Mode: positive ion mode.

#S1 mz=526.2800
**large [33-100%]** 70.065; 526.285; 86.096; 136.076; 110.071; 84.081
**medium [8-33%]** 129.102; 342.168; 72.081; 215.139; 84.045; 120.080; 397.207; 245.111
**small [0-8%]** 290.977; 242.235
Small ions: 136.076 C8H10NO+, 120.080 C8H10N+, 110.071 C5H8N3+, 86.096 C5H12N+, 84.081 C5H10N+, 84.045 C4H6NO+, 72.081 C4H10N+, 70.065 C4H8N+. Often a marker: 136.076 (tyrosine immonium), 110.071 (histidine immonium), 86.096 (leucine or isoleucine immonium); isomers are possible. No formula scored well. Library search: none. Elutes at 94 s.

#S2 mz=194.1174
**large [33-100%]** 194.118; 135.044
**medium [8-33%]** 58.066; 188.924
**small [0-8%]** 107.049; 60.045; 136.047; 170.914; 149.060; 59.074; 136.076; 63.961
Tentatively (4-carboxyphenyl)methyl-trimethylazanium, C[N+](C)(C)Cc1ccc(C(=O)O)cc1 (C11H16NO2, [M]+). Confidence 0.57. Elutes at 95 s.
Candidates for C11H16NO2 [M]+, with the chance of each: (4-carboxyphenyl)methyl-trimethylazanium, C[N+](C)(C)Cc1ccc(C(=O)O)cc1 (57%); (3-carboxyphenyl)methyl-trimethylazanium, C[N+](C)(C)Cc1cccc(C(=O)O)c1 (6%); none of these (37%)
Fragment ions: m/z 58.066 C3H8N+; m/z 107.049 C7H7O+ loss of C4H9NO; m/z 135.044 C8H7O2+ loss of C3H9N; m/z 194.118 C11H16NO2+ (precursor)

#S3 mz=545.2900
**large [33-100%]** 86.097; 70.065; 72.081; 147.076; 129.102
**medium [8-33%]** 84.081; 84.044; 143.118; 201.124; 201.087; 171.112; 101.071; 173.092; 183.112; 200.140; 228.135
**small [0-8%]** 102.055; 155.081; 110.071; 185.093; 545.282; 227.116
Small ions: 173.092 C7H13N2O3+, 155.081 C7H11N2O2+, 147.076 C5H11N2O3+, 143.118 C7H15N2O+, 110.071 C5H8N3+, 102.055 C4H8NO2+, 101.071 C4H9N2O+, 86.097 C5H12N+, 84.081 C5H10N+, 84.044 C4H6NO+, 72.081 C4H10N+, 70.065 C4H8N+. Often a marker: 86.097 (leucine or isoleucine immonium), 84.081 (lysine or pipecolate immonium), 84.044 (glutamate or glutamine fragment); isomers are possible. No formula scored well. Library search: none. Elutes at 94 s.

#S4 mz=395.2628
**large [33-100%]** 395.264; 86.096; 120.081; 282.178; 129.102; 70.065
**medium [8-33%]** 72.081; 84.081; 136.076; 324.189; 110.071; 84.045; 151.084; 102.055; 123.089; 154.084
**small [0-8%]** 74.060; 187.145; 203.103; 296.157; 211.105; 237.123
Tentative composition C18H36N4NaO4+. Confidence 0.68. Elutes at 94 s.
Fragment ions: m/z 70.065 C4H8N+; m/z 72.081 C4H10N+; m/z 74.060 C3H8NO+; m/z 84.045 C4H6NO+; m/z 84.081 C5H10N+; m/z 86.096 C5H12N+; m/z 102.055 C4H8NO2+; m/z 110.071 C5H8N3+; m/z 120.081 C8H10N+; m/z 123.089 C5H12N2Na+; m/z 136.076 C8H10NO+; m/z 151.084 C6H12N2NaO+; m/z 154.084 C6H13NNaO2+; m/z 203.103 C8H15N2O4+; m/z 211.105 C8H16N2NaO3+; m/z 282.178 C12H25N3NaO3+; m/z 296.157 C12H23N3NaO4+ loss of C6H13N; m/z 324.189 C14H27N3NaO4+ loss of C4H9N; m/z 395.264 C18H36N4NaO4+ (precursor)

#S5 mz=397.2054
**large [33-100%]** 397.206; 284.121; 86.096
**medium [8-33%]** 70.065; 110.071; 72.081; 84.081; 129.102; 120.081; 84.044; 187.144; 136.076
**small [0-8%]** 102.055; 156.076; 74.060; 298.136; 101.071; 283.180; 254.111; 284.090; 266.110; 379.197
C16H30N4NaO6+; most likely C16H30N4O6 as [M+Na]+. No structure assigned. This ion alone may not settle the call. Confidence 0.87. Elutes at 95 s.
Fragment ions: m/z 70.065 C4H8N+; m/z 72.081 C4H10N+; m/z 74.060 C3H8NO+; m/z 84.044 C4H6NO+; m/z 84.081 C5H10N+; m/z 86.096 C5H12N+; m/z 101.071 C4H9N2O+; m/z 102.055 C4H8NO2+; m/z 110.071 C5H8N3+; m/z 120.081 C8H10N+; m/z 136.076 C8H10NO+; m/z 156.076 C6H10N3O2+; m/z 187.144 C9H19N2O2+; m/z 284.121 C10H19N3NaO5+; m/z 298.136 C11H21N3NaO5+ loss of C5H9NO; m/z 397.206 C16H30N4NaO6+ (precursor)

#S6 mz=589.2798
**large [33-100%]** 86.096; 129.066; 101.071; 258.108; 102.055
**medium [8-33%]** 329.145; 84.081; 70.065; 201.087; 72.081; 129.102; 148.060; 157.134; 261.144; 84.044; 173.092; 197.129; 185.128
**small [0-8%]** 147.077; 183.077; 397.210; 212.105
C24H41N6O11+; most likely C24H40N6O11 as [M+H]+. No structure assigned. Class: Carboxylic acids and derivatives. Confidence 0.89. Elutes at 93 s.
Fragment ions: m/z 70.065 C4H8N+; m/z 72.081 C4H10N+; m/z 84.044 C4H6NO+; m/z 84.081 C5H10N+; m/z 86.096 C5H12N+; m/z 101.071 C4H9N2O+; m/z 102.055 C4H8NO2+; m/z 129.066 C5H9N2O2+; m/z 147.077 C5H11N2O3+; m/z 148.060 C5H10NO4+; m/z 157.134 C8H17N2O+; m/z 173.092 C7H13N2O3+; m/z 183.077 C8H11N2O3+; m/z 185.128 C9H17N2O2+; m/z 197.129 C10H17N2O2+; m/z 201.087 C8H13N2O4+; m/z 258.108 C10H16N3O5+; m/z 261.144 C11H21N2O5+

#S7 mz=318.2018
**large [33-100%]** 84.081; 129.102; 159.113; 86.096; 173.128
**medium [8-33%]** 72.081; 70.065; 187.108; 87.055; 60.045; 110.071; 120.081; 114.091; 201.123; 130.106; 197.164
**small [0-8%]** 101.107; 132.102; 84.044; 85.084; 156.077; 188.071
Tentatively Ser-Val-Leu, CC(C)CC(NC(=O)C(NC(=O)C(N)CO)C(C)C)C(=O)O or a related isomer (C14H27N3O5, [M+H]+). Class: Carboxylic acids and derivatives. Confidence 0.51. Elutes at 94 s.
Candidates for C14H27N3O5 [M+H]+, with the chance of each: Ser-Val-Ile, CCC(C)C(NC(=O)C(NC(=O)C(N)CO)C(C)C)C(=O)O (20%); Ser-Val-Leu, CC(C)CC(NC(=O)C(NC(=O)C(N)CO)C(C)C)C(=O)O (15%); Ser-Leu-Val, CC(C)CC(NC(=O)C(N)CO)C(=O)NC(C(=O)O)C(C)C (7%); none of these (58%)
Fragment ions: m/z 60.045 C2H6NO+; m/z 70.065 C4H8N+; m/z 72.081 C4H10N+; m/z 84.044 C4H6NO+; m/z 84.081 C5H10N+; m/z 86.096 C5H12N+; m/z 87.055 C3H7N2O+; m/z 101.107 C5H13N2+; m/z 110.071 C5H8N3+; m/z 114.091 C6H12NO+; m/z 120.081 C8H10N+; m/z 132.102 C6H14NO2+; m/z 156.077 C6H10N3O2+; m/z 159.113 C7H15N2O2+; m/z 173.128 C8H17N2O2+; m/z 187.108 C8H15N2O3+; m/z 197.164 C11H21N2O+; m/z 201.123 C9H17N2O3+

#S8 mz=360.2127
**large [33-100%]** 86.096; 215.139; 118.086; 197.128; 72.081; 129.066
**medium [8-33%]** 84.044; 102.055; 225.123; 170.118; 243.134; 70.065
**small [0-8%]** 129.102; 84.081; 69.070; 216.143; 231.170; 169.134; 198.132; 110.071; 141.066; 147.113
Tentatively Glu-Ile-Val, CCC(C)C(NC(=O)C(N)CCC(=O)O)C(=O)NC(C(=O)O)C(C)C or a related isomer (C16H29N3O6, [M+H]+). Class: Polypeptides. Confidence 0.52. Elutes at 92 s.
Candidates for C16H29N3O6 [M+H]+, with the chance of each: Glu-Ile-Val, CCC(C)C(NC(=O)C(N)CCC(=O)O)C(=O)NC(C(=O)O)C(C)C (34%); Glu-Leu-Val, CC(C)CC(NC(=O)C(N)CCC(=O)O)C(=O)NC(C(=O)O)C(C)C (9%); none of these (57%)
Fragment ions: m/z 69.070 C5H9+; m/z 70.065 C4H8N+; m/z 72.081 C4H10N+; m/z 84.044 C4H6NO+; m/z 84.081 C5H10N+; m/z 86.096 C5H12N+; m/z 102.055 C4H8NO2+; m/z 118.086 C5H12NO2+; m/z 129.066 C5H9N2O2+; m/z 170.118 C9H16NO2+; m/z 197.128 C10H17N2O2+; m/z 215.139 C10H19N2O3+; m/z 225.123 C11H17N2O3+; m/z 243.134 C11H19N2O4+

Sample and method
Organism: Mus musculus
Mass spectrometer: Q Exactive
Preparation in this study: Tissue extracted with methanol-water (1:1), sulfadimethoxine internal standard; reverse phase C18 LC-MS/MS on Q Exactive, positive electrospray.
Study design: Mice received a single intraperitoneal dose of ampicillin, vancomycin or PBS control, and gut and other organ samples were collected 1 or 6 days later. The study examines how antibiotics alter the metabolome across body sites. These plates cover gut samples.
Sample: material: duodenum; extract: methanol-water (1:1); method: reverse phase C18, positive ESI, Q Exactive
Title: ABX 3D Mouse Plates 1-16
